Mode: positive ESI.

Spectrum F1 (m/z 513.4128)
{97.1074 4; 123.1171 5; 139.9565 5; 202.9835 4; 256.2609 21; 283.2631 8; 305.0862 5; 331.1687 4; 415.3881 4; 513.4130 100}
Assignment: By mass alone: 123.1171 C9H15+. tR 605 s.

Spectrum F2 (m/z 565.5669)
{281.2986 13; 282.2797 100 [C18H36NO+]; 283.2843 18; 299.3055 31 [C18H39N2O+]; 300.3109 11; 309.3257 28 [C20H41N2+]; 310.3109 100 [C20H40NO+]; 311.3147 35; 327.3355 44 [C20H43N2O+]; 565.5668 18 [precursor]}
Assignment: Likely N-[2-(hexadecanoylamino)ethyl]octadecanamide, CCCCCCCCCCCCCCCCCC(=O)NCCNC(=O)CCCCCCCCCCCCCCC or a close isomer (C36H72N2O2, [M+H]+). tR 621 s.
Structure candidates for C36H72N2O2 [M+H]+, most likely first: 0.71 N-[2-(hexadecanoylamino)ethyl]octadecanamide, CCCCCCCCCCCCCCCCCC(=O)NCCNC(=O)CCCCCCCCCCCCCCC; 0.29 other

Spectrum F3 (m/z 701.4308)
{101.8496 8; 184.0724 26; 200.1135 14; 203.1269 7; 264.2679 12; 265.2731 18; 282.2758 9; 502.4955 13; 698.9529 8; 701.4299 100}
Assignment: No confident match or formula. tR 653 s.

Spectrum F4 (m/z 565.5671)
{158.0199 12; 281.2932 26 [C18H37N2+]; 282.2786 94 [C18H36NO+]; 283.2818 47; 299.3030 27; 309.3253 23 [C20H41N2+]; 310.3102 100 [C20H40NO+]; 311.3158 50; 327.3432 30; 562.3314 14}
Assignment: Tentative composition C36H73N2O2+. tR 615 s.
Structure candidates for C36H72N2O2 [M+H]+, most likely first: 0.20 N-[2-(hexadecanoylamino)ethyl]octadecanamide, CCCCCCCCCCCCCCCCCC(=O)NCCNC(=O)CCCCCCCCCCCCCCC; 0.10 N-[4-(hexadecanoylamino)butyl]hexadecanamide, CCCCCCCCCCCCCCCC(=O)NCCCCNC(=O)CCCCCCCCCCCCCCC; 0.70 other

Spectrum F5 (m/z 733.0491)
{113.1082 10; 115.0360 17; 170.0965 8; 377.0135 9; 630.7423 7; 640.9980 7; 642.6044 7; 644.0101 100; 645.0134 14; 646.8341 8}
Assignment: By mass alone: 170.0965 C12H12N+, 113.1082 C6H13N2+. tR 840 s.

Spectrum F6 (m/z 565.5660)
{281.2954 28 [C18H37N2+]; 282.2797 85 [C18H36NO+]; 283.2829 25; 299.3063 36 [C18H39N2O+]; 309.3286 17 [C20H41N2+]; 310.3095 100 [C20H40NO+]; 311.3140 24; 327.3368 29 [C20H43N2O+]; 363.1742 14; 565.5632 18 [precursor]}
Assignment: Likely N-[2-(hexadecanoylamino)ethyl]octadecanamide, CCCCCCCCCCCCCCCCCC(=O)NCCNC(=O)CCCCCCCCCCCCCCC or a close isomer (C36H72N2O2, [M+H]+). tR 622 s.
Structure candidates for C36H72N2O2 [M+H]+, most likely first: 0.70 N-[2-(hexadecanoylamino)ethyl]octadecanamide, CCCCCCCCCCCCCCCCCC(=O)NCCNC(=O)CCCCCCCCCCCCCCC; 0.30 other

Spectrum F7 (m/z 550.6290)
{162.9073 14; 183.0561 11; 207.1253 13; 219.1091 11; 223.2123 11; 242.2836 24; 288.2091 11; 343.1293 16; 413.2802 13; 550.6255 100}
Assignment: Tentative composition C38H80N+. Much of the strong signal is not assigned to this ion. tR 644 s.

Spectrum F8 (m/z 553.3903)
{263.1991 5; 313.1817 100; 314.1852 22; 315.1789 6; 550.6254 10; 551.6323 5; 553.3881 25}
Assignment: Tentative composition C30H58NaO5S+. tR 654 s.
Structure candidates for C30H58O5S [M+Na]+, most likely first: 0.37 Didodecyl 3,3'-sulphinylbispropionate, CCCCCCCCCCCCOC(=O)CC[S+]([O-])CCC(=O)OCCCCCCCCCCCC; 0.63 other

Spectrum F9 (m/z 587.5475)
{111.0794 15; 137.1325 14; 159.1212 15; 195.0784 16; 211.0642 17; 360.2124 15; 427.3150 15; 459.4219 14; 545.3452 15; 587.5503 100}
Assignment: Tentative composition C36H72N2NaO2+. This ion alone may not settle the call. tR 617 s.

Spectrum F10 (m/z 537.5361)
{102.0884 11; 211.0890 13; 211.2016 12; 256.2643 29 [C16H34NO+]; 257.2609 20 [C15H33N2O+]; 282.2791 100 [C18H36NO+]; 283.2807 16; 299.3076 18 [C18H39N2O+]; 311.2970 14 [C20H39O2+]; 445.2799 16}
Assignment: C34H69N2O2+; most likely C34H68N2O2 as [M+H]+. No structure assigned. tR 700 s.
Structure candidates for C34H68N2O2 [M+H]+, most likely first: 0.37 N-[2-(hexadecanoylamino)ethyl]hexadecanamide, CCCCCCCCCCCCCCCC(=O)NCCNC(=O)CCCCCCCCCCCCCCC; 0.05 18-(hexadecanoylamino)octadecanamide, CCCCCCCCCCCCCCCC(=O)NCCCCCCCCCCCCCCCCCC(N)=O; 0.03 2-hexyl-N-[2-(2-hexyldecanoylamino)ethyl]decanamide, CCCCCCCCC(CCCCCC)C(=O)NCCNC(=O)C(CCCCCC)CCCCCCCC; 0.55 other

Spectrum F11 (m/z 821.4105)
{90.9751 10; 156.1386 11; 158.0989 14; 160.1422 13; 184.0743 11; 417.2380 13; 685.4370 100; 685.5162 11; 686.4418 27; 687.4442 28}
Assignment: Unknown. tR 780 s.

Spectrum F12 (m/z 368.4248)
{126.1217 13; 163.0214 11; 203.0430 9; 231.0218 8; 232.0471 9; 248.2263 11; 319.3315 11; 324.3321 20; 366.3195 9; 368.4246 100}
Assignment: Tentative composition C25H54N+. This scan alone may not settle the call. tR 633 s.

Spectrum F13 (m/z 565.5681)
{281.2962 31 [C18H37N2+]; 282.2790 100 [C18H36NO+]; 283.2852 26; 299.3053 26 [C18H39N2O+]; 300.3098 13; 309.3310 28; 310.3123 57 [C20H40NO+]; 311.3155 20; 327.3350 22 [C20H43N2O+]; 562.3296 14}
Assignment: Tentative composition C36H73N2O2+. tR 651 s.
Structure candidates for C36H72N2O2 [M+H]+, most likely first: 0.29 N-[2-(hexadecanoylamino)ethyl]octadecanamide, CCCCCCCCCCCCCCCCCC(=O)NCCNC(=O)CCCCCCCCCCCCCCC; 0.09 N-[4-(hexadecanoylamino)butyl]hexadecanamide, CCCCCCCCCCCCCCCC(=O)NCCCCNC(=O)CCCCCCCCCCCCCCC; 0.62 other

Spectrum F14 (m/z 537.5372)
{254.2507 18; 264.2684 11 [C18H34N+]; 281.2936 39 [C18H37N2+]; 282.2091 7; 282.2811 100 [C18H36NO+]; 283.2820 21; 284.2935 9 [C18H38NO+]; 299.3108 15; 311.2918 8; 465.3431 12}
Assignment: C34H69N2O2+; most likely C34H68N2O2 as [M+H]+. No structure assigned. This scan alone may not settle the call. tR 660 s.
Structure candidates for C34H68N2O2 [M+H]+, most likely first: 0.21 N-[2-(hexadecanoylamino)ethyl]hexadecanamide, CCCCCCCCCCCCCCCC(=O)NCCNC(=O)CCCCCCCCCCCCCCC; 0.03 2-hexyl-N-[2-(2-hexyldecanoylamino)ethyl]decanamide, CCCCCCCCC(CCCCCC)C(=O)NCCNC(=O)C(CCCCCC)CCCCCCCC; 0.76 other

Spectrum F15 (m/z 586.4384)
{324.2037 8; 362.1887 23 [C20H29NO3P+]; 418.2508 49 [C24H37NO3P+]; 419.2563 17; 474.3128 100 [C28H45NO3P+]; 475.3159 60; 476.3148 8; 530.3760 48 [C32H53NO3P+]; 531.3812 23; 586.4382 13 [precursor]}
Assignment: C36H61NO3P+; most likely C36H60NO3P as [M+H]+. No structure assigned. Class: Benzene and substituted derivatives. tR 706 s.
Structure candidates for C36H60NO3P [M+H]+, most likely first: 0.11 CCCCN(CCCC)P(=O)(Oc1ccc(C(C)(C)C)cc1C(C)(C)C)Oc1ccc(C(C)(C)C)cc1C(C)(C)C (in silico); 0.03 CC(C)(C)c1cc(C(C)(C)C)c(OP(N)(=O)Oc2c(C(C)(C)C)cc(C(C)(C)C)cc2C(C)(C)C)c(C(C)(C)C)c1 (in silico); 0.86 other

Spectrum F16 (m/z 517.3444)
{251.0480 30; 252.0473 12; 307.1104 92 [C16H20O4P+]; 308.1115 22; 363.1725 100 [C20H28O4P+]; 364.1743 28; 419.2328 20 [C24H36O4P+]; 420.2385 18; 515.3545 25; 517.3495 9 [precursor]}
Assignment: Tentative composition C31H50O4P+. This ion alone may not settle the call. tR 622 s.

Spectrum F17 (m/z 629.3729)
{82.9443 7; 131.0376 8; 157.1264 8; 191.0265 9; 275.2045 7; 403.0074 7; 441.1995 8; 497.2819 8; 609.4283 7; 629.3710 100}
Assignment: Tentative composition C38H55NaO4P+. This ion alone may not settle the call. tR 689 s.

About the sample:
Source given for the study: Homo sapiens
Instrument: maXis
Preparation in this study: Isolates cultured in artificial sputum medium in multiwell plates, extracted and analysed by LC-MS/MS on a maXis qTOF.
Material: culture
Medium: artificial sputum medium
Project: CF Strains ASM Media
